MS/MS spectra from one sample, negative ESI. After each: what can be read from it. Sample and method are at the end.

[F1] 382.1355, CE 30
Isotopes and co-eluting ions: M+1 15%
less abundant [8 to 33%]: 265.1506 | abundant [over 33%]: 161.0451 [C6H9O5-]
Interpretation: Ion formula probably C14H24NO11-. Confidence 0.50. Retention time: 4.5 min.
Candidates for C14H25NO11 [M-H]-, with the chance of each: Glycan Lacto-N-biose, CC(=O)NC1C(O)OC(CO)C(O)C1OC1OC(CO)C(O)C(O)C1O 13%; Gal.beta.1-4GlcNAc, CC(=O)NC1C(O)OC(CO)C(OC2OC(CO)C(O)C(O)C2O)C1O 4%; none of these 83%

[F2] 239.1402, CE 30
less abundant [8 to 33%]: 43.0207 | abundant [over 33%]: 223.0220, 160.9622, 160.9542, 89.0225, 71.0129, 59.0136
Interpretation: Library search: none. No formula scored well. Low-mass fragments fit 71.0129 C3H3O2-, 59.0136 C2H3O2-. The spectrum may be mixed. Retention time: 4.5 min.

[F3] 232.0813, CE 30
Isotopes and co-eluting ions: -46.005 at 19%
less abundant [8 to 33%]: 126.0190 [C5H4NO3-], 87.0109 | abundant [over 33%]: 73.0299 [C3H5O2-], 71.0139 [C3H3O2-], 59.0180
Interpretation: Ion formula probably C9H14NO6-. A better scan would help confirm this. Confidence 0.70. Retention time: 4.6 min.

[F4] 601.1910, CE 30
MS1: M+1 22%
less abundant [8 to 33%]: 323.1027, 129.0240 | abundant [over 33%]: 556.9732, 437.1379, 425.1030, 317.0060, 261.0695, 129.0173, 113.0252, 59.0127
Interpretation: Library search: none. No formula scored well. Low-mass fragments fit 113.0252 C5H5O3-, 59.0127 C2H3O2-. Retention time: 4.6 min.

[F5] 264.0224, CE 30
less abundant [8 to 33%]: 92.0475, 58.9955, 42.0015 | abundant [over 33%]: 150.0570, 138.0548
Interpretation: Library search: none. No formula scored well. The spectrum may be mixed. Retention time: 4.6 min.

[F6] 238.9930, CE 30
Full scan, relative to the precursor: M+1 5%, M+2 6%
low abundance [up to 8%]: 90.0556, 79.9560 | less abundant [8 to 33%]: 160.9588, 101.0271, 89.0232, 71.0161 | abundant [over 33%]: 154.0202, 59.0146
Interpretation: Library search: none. No formula scored well. Low-mass fragments fit 59.0146 C2H3O2-. Retention time: 4.7 min.

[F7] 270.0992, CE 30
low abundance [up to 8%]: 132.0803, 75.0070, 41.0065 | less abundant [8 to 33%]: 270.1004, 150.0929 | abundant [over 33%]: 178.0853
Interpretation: Ion formula probably C12H16NO6-. A better scan would help confirm this. Retention time: 4.7 min.

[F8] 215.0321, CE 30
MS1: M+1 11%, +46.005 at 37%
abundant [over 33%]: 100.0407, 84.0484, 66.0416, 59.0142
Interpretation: Ion formula probably C5H12O7P-. Some main peaks are unassigned, so the spectrum may be mixed. Retention time: 4.7 min.

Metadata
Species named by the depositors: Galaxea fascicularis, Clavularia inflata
Acquired on: ABI Sciex 6600 TripleTOF
Preparation in this study: Frozen holobiont ground, extracted with methanol/acetonitrile/water (2:2:1), dried, reconstituted in acetonitrile/water; HILIC (BEH Amide) LC-MS/MS on TripleTOF 6600, IDA, positive and negative modes.
Sample: method: HILIC, negative mode; time: 72 h; treatment: heat stress (33 °C); material: whole coral holobiont; chromatography: HILIC; ACQUITY UPLC BEH Amide (100 x 2.1mm,1.7um)
Project: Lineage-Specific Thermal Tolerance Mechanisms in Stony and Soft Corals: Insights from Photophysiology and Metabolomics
